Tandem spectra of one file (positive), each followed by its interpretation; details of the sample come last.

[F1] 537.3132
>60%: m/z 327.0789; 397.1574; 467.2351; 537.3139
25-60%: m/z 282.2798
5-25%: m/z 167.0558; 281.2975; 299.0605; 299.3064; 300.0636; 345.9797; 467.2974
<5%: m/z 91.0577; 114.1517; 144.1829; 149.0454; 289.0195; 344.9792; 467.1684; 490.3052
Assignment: [M+H]+ of C33H45O4P; best candidate, uncertain: tris[4-(2-methylbutan-2-yl)phenyl] phosphate, CCC(C)(C)c1ccc(OP(=O)(Oc2ccc(C(C)(C)CC)cc2)Oc2ccc(C(C)(C)CC)cc2)cc1. Observed at 747 s.
Structure candidates for C33H45O4P [M+H]+, most likely first: tris[4-(2-methylbutan-2-yl)phenyl] phosphate, CCC(C)(C)c1ccc(OP(=O)(Oc2ccc(C(C)(C)CC)cc2)Oc2ccc(C(C)(C)CC)cc2)cc1 (0.51); not listed (0.49)
Peaks: 327.0789 C18H16O4P+; 397.1574 C23H26O4P+; 467.2351 C28H36O4P+ (C5H10 lost); 537.3139 C33H46O4P+ (precursor)

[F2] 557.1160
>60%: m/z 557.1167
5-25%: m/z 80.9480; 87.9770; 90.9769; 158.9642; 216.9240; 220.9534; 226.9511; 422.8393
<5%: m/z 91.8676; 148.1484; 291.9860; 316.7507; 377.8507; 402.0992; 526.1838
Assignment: Likely inorganic or metal-containing ion. Observed at 783 s.

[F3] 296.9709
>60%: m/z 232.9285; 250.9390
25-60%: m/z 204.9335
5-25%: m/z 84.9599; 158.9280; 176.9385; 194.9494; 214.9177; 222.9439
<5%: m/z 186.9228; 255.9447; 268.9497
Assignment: Likely inorganic or metal-containing ion. Observed at 894 s.

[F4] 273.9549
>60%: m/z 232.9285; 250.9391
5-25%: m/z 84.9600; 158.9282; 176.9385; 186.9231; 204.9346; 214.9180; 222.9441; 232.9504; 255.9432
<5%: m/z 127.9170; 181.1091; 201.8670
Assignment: Likely inorganic or metal-containing ion. Observed at 894 s.

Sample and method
Source given for the study: environmental samples
MS platform: Q Exactive
Extract: solid phase extraction (PPL), methanol
Material: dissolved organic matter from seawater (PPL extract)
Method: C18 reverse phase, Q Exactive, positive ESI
Setting: oxycline
Study: Lab ETNP 2017 and 2018
Keywords: DOM, marine metabolomes
MassIVE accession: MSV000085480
